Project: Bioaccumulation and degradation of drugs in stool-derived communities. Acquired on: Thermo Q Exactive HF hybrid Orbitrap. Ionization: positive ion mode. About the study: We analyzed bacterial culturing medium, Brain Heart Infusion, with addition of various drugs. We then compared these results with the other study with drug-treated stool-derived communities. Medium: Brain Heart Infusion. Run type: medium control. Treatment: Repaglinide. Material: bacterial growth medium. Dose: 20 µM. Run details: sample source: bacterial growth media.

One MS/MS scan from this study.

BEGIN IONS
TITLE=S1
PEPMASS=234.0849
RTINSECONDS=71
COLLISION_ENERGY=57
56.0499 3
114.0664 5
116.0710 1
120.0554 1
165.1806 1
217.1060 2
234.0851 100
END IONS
Tentative composition C9H13N3NaO3+. This ion alone may not settle the call. (p = 0.90).
Annotated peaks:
  234.0851 C9H13N3NaO3+ precursor
  120.0554 C6H6N3+
  114.0664 C4H8N3O+
  56.0499 C3H6N+
